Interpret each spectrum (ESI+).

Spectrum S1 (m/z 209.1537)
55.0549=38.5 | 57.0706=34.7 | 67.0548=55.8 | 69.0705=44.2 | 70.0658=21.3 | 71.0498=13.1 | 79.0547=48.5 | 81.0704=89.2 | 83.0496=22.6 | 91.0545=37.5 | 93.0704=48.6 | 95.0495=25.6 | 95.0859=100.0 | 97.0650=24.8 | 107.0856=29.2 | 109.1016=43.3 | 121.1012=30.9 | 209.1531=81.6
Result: Small ions: 121.1012 C9H13+, 109.1016 C8H13+, 107.0856 C8H11+, 97.0650 C6H9O+, 95.0859 C7H11+, 95.0495 C6H7O+, 93.0704 C7H9+, 91.0545 C7H7+, 83.0496 C5H7O+, 81.0704 C6H9+, 79.0547 C6H7+, 71.0498 C4H7O+, 69.0705 C5H9+, 67.0548 C5H7+, 57.0706 C4H9+, 55.0549 C4H7+. Observed at 0.1 min.

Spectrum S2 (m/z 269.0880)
110.0715=5.2 C5H8N3+ | 136.0618=11.9 | 137.0458=100.0 C5H5N4O+ (*n1cnc2c(=O)nc[nH]c21) | 138.0498=4.5 | 169.9856=2.9 | 224.1392=4.7
Result: Likely Inosine, O=c1nc[nH]c2c1ncn2C1OC(CO)C(O)C1O (C10H12N4O5, [M+H]+). Class: Purine nucleosides. Observed at 0.3 min.
Ranked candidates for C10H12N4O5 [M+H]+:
  Inosine, O=c1nc[nH]c2c1ncn2C1OC(CO)C(O)C1O: 90%
  not listed: 10%

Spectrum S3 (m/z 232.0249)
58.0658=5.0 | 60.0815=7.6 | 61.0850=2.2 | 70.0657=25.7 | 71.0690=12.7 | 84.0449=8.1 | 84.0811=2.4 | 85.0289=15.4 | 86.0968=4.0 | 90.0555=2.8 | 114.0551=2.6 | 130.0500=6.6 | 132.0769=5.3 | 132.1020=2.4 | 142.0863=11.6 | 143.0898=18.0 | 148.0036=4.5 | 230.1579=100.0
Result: Unknown. Observed at 0.4 min.

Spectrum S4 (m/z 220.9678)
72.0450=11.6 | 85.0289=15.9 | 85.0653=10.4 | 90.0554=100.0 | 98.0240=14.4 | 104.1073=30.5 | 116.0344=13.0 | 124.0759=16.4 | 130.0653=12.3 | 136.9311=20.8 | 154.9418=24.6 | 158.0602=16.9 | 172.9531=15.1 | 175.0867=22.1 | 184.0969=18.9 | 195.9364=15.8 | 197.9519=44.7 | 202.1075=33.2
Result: Reads as iron adduct ion (FeC4H9N2O3S+). Observed at 0.4 min.

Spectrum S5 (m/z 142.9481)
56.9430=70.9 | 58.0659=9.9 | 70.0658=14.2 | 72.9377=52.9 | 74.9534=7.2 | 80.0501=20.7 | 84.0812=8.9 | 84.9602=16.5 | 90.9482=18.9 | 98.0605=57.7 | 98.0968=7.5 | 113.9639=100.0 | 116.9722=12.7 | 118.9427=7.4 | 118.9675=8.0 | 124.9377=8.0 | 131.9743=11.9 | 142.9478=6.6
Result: Reads as iron adduct ion (FeC3H5NS+). Observed at 0.4 min.

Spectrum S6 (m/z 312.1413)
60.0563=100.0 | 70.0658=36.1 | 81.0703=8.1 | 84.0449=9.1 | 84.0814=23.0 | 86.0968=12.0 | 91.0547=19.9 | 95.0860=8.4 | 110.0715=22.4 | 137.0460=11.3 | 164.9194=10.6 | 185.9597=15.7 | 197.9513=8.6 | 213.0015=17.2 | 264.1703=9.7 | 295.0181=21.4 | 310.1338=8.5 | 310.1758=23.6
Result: Small ions: 110.0715 C5H8N3+, 95.0860 C7H11+, 91.0547 C7H7+, 86.0968 C5H12N+, 84.0814 C5H10N+, 84.0449 C4H6NO+, 81.0703 C6H9+, 70.0658 C4H8N+. Observed at 0.4 min.

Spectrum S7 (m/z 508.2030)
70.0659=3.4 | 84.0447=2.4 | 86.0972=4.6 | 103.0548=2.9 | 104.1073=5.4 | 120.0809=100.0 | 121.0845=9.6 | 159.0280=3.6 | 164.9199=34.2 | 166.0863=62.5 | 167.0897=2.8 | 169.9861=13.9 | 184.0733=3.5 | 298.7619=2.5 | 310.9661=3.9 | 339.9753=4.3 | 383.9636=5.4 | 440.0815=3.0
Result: Small ions: 120.0809 C8H10N+, 104.1073 C5H14NO+. Observed at 0.5 min.

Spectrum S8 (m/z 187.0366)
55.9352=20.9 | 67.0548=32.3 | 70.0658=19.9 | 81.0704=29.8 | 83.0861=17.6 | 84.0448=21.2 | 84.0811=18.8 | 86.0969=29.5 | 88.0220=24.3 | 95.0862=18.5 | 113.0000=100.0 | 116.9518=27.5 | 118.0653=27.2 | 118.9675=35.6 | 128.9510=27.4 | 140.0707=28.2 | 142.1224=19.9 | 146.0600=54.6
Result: Small ions: 84.0448 C4H6NO+, 67.0548 C5H7+. Observed at 0.5 min.

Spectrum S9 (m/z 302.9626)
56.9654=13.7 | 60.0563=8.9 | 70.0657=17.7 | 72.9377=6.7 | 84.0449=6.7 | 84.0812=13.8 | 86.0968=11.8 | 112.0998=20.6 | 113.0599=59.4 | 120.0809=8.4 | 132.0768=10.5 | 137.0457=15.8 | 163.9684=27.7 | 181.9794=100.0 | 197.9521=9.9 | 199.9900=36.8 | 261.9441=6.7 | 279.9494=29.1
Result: Small ions: 86.0968 C5H12N+, 84.0812 C5H10N+, 84.0449 C4H6NO+, 70.0657 C4H8N+. Observed at 0.5 min.

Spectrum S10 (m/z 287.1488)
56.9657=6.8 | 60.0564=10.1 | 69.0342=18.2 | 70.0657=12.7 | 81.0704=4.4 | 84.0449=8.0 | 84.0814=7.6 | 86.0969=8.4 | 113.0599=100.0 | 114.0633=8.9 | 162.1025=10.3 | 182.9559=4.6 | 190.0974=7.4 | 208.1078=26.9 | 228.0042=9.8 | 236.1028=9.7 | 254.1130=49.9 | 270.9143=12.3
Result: Small ions: 162.1025 C9H12N3+, 113.0599 C6H9O2+, 86.0969 C5H12N+, 84.0814 C5H10N+, 84.0449 C4H6NO+, 70.0657 C4H8N+, 69.0342 C4H5O+. Observed at 0.7 min.

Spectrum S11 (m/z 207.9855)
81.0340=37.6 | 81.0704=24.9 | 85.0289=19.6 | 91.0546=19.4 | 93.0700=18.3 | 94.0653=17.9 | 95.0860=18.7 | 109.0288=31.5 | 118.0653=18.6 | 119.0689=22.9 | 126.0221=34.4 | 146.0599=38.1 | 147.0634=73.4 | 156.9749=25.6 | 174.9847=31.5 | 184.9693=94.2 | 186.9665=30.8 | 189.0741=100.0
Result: Likely inorganic or metal-containing ion. This scan alone may not settle the call. Observed at 0.7 min.

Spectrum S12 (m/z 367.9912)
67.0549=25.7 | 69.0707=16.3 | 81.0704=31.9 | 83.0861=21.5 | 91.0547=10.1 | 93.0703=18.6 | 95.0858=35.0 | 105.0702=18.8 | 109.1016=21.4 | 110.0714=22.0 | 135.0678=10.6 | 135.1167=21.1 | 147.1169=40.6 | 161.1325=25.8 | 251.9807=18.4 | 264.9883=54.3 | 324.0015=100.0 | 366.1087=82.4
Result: Small ions: 161.1325 C12H17+, 147.1169 C11H15+, 135.1167 C10H15+, 110.0714 C5H8N3+, 109.1016 C8H13+, 105.0702 C8H9+, 95.0858 C7H11+, 93.0703 C7H9+, 91.0547 C7H7+, 83.0861 C6H11+, 81.0704 C6H9+, 69.0707 C5H9+, 67.0549 C5H7+. Observed at 0.7 min.

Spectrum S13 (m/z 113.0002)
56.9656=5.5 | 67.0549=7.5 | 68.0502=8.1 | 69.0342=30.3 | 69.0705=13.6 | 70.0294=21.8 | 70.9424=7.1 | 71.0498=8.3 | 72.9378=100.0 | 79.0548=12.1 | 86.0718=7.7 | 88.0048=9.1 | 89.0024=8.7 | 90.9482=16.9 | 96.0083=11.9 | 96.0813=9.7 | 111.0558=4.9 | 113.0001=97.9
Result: No annotation. Observed at 0.7 min.

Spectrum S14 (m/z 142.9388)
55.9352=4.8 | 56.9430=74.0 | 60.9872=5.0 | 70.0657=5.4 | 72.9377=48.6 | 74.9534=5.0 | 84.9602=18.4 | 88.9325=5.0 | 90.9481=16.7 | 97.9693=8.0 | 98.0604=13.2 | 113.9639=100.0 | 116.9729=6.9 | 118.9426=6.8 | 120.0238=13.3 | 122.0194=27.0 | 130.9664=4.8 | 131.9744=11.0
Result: Likely inorganic or metal-containing ion. Observed at 0.8 min.

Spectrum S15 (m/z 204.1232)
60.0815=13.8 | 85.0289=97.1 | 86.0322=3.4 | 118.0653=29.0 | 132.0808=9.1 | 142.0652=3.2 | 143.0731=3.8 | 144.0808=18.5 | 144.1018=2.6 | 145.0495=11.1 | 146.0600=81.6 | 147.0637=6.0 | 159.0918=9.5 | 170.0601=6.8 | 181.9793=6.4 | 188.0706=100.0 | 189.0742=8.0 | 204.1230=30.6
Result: Ion formula C9H18NO4+; adduct and structure open. Much of the strong signal is not assigned to this ion. Observed at 0.9 min.

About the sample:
Source: Mus musculus
MS platform: Q Exactive
Preparation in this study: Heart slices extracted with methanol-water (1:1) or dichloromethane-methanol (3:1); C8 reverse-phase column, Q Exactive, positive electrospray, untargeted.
Extract: methanol-water (1:1)
Method: C8 column, positive mode, Q Exactive
Material: heart slices
Latitude and longitude as deposited: 35.19 N, 97.44 W
Project: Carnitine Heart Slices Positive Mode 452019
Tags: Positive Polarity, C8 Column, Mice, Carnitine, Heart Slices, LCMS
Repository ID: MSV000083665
